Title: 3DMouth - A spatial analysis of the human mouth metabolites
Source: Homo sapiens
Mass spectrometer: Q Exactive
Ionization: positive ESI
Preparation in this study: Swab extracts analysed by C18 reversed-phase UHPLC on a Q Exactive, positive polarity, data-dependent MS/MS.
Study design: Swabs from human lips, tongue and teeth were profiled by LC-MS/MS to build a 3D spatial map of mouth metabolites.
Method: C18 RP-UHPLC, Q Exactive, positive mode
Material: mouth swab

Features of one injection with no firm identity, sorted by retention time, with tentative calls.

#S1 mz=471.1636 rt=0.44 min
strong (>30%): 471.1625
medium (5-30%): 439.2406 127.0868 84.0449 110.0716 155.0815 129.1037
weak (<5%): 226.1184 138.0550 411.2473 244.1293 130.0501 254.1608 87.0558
By mass alone: 130.0501 C5H8NO3+, 87.0558 C3H7N2O+, 84.0449 C4H6NO+. Often a marker: 84.0449 (glutamate or glutamine fragment); isomers are possible.

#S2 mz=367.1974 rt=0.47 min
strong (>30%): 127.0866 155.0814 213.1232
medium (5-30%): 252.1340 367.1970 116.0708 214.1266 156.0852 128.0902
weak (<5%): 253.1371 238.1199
[M+H]+ of C17H26N4O5; probably NCC(=O)N1CCCC1C(=O)N1CCCC1C(=O)N1CCCC1C(=O)O or a near isomer. Likely class: Polypeptides.
Annotated peaks: 367.1970: C17H27N4O5+ precursor; 252.1340: C12H18N3O3+; 213.1232: C10H17N2O3+; 127.0866: C6H11N2O+; 116.0708: C5H10NO2+
Ranked candidates for C17H26N4O5 [M+H]+: NCC(=O)N1CCCC1C(=O)N1CCCC1C(=O)N1CCCC1C(=O)O, p=0.74; not listed, p=0.26

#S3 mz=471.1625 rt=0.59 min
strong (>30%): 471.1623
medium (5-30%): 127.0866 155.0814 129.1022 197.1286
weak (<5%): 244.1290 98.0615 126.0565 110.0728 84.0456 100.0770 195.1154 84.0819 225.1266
By mass alone: 84.0819 C5H10N+, 84.0456 C4H6NO+. Often a marker: 84.0456 (glutamate or glutamine fragment); isomers are possible.
